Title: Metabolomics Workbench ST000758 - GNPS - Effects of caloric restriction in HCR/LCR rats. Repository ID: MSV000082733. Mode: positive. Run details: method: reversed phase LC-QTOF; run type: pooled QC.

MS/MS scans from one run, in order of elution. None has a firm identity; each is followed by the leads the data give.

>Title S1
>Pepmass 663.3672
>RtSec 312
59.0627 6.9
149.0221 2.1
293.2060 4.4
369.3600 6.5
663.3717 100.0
Tentative composition C35H57N2O6P2+. This ion alone may not settle the call.

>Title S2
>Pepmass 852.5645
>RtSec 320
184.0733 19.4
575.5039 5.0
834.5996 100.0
Tentative composition C43H83NO13P+. This scan alone may not settle the call.

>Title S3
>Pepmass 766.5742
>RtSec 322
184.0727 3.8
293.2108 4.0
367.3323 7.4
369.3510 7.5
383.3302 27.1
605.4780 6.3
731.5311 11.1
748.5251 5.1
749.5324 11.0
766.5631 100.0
Tentative composition C44H81NO7P+.

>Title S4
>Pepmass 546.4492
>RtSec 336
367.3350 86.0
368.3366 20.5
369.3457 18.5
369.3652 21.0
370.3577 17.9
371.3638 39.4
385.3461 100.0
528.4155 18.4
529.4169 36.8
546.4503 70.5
Not annotated.

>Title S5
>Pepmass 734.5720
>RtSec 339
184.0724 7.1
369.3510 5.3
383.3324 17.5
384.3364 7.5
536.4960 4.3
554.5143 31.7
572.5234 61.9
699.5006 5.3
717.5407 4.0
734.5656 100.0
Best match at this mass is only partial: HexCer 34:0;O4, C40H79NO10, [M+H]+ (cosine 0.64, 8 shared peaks). Losses from the precursor: C6H10O5 to 572.5234.

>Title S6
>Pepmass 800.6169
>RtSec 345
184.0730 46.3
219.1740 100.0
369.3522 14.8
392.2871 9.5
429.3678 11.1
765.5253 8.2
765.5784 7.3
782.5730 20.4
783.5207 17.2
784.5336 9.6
C45H87NO8P+; most likely C45H86NO8P as [M+H]+. No structure assigned. Likely class: Glycerophospholipids. Estimated probability 0.76.
Annotated peaks: 184.0730 = C5H15NO4P+ | 219.1740 = C15H23O+ | 369.3522 = C27H45+ | 765.5784 = C45H82O7P+ loss of H2O + NH3

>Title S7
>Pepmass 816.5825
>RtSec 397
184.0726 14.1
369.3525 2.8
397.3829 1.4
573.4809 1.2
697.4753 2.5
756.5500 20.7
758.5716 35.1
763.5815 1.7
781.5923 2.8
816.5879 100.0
Tentative composition C46H84NNaO7P+. This scan alone may not settle the call.

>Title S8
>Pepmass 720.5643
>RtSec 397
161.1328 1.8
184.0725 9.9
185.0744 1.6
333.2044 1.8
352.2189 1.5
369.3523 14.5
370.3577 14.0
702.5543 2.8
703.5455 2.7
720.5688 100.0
Losses from the precursor: H2O to 702.5543. Small ions: 161.1328 C12H17+.

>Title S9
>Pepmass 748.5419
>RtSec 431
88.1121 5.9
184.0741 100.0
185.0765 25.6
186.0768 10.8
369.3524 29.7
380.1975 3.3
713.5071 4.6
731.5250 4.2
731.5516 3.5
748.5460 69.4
Tentative composition C40H79NO9P+. Estimated probability 0.72.
Annotated peaks: 88.1121 = C5H14N+ | 184.0741 = C5H15NO4P+ | 369.3524 = C27H45+ | 731.5250 = C40H76O9P+ loss of NH3 | 748.5460 = C40H79NO9P+ precursor

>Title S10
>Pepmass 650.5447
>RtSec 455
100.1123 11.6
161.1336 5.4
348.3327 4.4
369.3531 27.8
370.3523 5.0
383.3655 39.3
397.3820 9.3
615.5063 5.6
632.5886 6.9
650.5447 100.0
Losses from the precursor: H2O + NH3 to 615.5063. Small ions: 100.1123 C6H14N+.

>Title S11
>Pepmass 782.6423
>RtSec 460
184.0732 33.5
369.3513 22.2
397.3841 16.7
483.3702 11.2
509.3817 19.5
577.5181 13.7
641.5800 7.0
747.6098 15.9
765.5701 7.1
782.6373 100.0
Losses from the precursor: H2O + NH3 to 747.6098.

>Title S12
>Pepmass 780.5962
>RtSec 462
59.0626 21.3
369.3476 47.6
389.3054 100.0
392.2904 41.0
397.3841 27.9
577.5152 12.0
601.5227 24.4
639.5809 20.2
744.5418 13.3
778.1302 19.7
Losses from the precursor: C2H8NO4P to 639.5809, C8H13NO5 to 577.5152.

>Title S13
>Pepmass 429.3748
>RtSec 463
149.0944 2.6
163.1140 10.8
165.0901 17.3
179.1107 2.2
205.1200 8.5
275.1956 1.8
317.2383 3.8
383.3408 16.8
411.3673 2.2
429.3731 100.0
Tentative composition C29H49O2+. This scan alone may not settle the call.

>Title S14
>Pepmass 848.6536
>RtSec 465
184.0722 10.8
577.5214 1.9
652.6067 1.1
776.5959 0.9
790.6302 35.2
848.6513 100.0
Tentative composition C50H91NO7P+.

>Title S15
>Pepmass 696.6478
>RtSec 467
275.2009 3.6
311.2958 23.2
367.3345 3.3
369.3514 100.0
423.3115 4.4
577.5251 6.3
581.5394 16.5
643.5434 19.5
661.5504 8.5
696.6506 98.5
Tentative composition C43H86NO5+. Estimated probability 0.64.
Annotated peaks: 311.2958 = C20H39O2+ | 369.3514 = C27H45+ | 696.6506 = C43H86NO5+ precursor
